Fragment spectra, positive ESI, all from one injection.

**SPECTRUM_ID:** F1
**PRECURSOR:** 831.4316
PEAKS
146.980; 51
149.022; 569 <C8H5O3+>
159.073; 83
177.094; 74
184.072; 294
203.070; 1000 <C12H11O3+>
204.070; 97
205.082; 56
257.118; 111 <C16H17O3+>
305.169; 43
333.203; 63 <C20H29O4+>
351.085; 207
405.134; 58
479.192; 44
$$$$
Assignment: Tentative composition C47H69KO8P+. Another ion of the same compound would help confirm this. It comes off at 8.4 min.

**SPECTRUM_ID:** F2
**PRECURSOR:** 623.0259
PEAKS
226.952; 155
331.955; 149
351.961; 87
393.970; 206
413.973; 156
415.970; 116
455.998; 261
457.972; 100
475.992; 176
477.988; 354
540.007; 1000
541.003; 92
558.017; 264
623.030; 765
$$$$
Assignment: Reads as inorganic or metal-containing ion. This scan alone may not settle the call. It comes off at 8.4 min.

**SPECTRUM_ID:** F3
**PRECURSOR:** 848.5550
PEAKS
134.994; 64
157.972; 56
158.926; 60 <C2HKO4P+>
158.964; 777
200.953; 154
226.951; 1000 <C6H5KO5P+>
230.987; 56
270.975; 77 <C8H9KO6P+>
294.954; 64
371.034; 54
498.917; 66
644.588; 260
645.497; 87
645.583; 78
$$$$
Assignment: Probably PC 38:4, C46H84NO8P, as [M+K]+. Another ion of the same compound would help confirm this. It comes off at 11.6 min.

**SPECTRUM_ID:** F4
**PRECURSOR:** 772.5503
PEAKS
149.021; 188
184.025; 39
184.073; 1000 <C5H15NO4P+>
185.074; 44
231.139; 60 <C15H19O2+>
385.223; 40
413.271; 53
577.277; 292
578.227; 53
578.279; 146
769.235; 44
770.248; 36
$$$$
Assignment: Tentatively the lipid PC 34:3;O (C42H78NO9P, [M+H]+). It comes off at 7.9 min.

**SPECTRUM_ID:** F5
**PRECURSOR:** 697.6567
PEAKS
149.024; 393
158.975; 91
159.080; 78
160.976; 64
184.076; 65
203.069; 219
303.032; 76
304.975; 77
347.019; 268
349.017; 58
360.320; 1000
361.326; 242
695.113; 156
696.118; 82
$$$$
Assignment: Ion formula C44H86N2NaO2+; adduct and structure open. This scan alone may not settle the call. It comes off at 8.3 min.

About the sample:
Source given for the study: animalia
MS platform: maXis
Preparation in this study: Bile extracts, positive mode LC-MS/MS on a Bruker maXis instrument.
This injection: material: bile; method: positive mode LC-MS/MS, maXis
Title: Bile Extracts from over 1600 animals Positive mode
